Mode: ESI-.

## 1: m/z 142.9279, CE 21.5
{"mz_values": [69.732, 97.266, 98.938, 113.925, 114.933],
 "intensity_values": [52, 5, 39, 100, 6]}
Reads as inorganic or metal-containing ion. This scan alone may not settle the call. tR 7.3 min.

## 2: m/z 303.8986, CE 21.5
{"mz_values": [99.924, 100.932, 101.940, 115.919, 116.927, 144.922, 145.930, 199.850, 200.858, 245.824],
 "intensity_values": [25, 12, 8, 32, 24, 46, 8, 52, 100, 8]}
Reads as inorganic or metal-containing ion. tR 7.3 min.

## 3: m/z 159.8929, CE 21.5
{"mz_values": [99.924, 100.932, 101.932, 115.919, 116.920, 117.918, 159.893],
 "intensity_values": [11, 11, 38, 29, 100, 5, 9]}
Reads as inorganic or metal-containing ion. The spectrum may be mixed. tR 7.3 min.

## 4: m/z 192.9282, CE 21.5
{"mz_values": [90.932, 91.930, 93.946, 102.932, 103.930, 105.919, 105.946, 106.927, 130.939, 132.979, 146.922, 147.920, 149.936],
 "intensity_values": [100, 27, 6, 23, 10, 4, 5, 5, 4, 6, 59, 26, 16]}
Reads as inorganic or metal-containing ion. tR 7.3 min.

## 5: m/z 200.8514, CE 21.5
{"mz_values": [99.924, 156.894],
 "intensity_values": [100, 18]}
Reads as inorganic or metal-containing ion. This scan alone may not settle the call. The spectrum may be mixed. tR 7.3 min.

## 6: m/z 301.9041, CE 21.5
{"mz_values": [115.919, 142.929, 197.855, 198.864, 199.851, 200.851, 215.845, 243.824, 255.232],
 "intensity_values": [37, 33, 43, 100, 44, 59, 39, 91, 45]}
Reads as inorganic or metal-containing ion. tR 7.3 min.

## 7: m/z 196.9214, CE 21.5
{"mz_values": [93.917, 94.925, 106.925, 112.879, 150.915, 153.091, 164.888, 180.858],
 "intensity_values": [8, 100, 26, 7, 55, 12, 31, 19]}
Reads as inorganic or metal-containing ion. tR 7.3 min.

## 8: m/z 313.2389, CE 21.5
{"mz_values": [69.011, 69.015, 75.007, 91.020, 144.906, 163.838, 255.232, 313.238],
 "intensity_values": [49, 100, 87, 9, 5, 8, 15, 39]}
Ion formula probably C18H33O4-. tR 7.3 min.

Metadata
Sample origin: Solanum lycopersicum
Mass spectrometer: Thermo Q Exactive Plus Orbitrap
Preparation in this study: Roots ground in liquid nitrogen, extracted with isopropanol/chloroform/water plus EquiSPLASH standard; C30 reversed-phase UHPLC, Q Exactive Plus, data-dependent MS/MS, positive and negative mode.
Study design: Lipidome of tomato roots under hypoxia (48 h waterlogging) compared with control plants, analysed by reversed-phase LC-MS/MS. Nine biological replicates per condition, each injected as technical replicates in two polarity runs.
Material: roots
Extract: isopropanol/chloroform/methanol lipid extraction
Method: C30 reversed phase, negative mode
Strain: Moneymaker
Treatment: control (no waterlogging)
Study: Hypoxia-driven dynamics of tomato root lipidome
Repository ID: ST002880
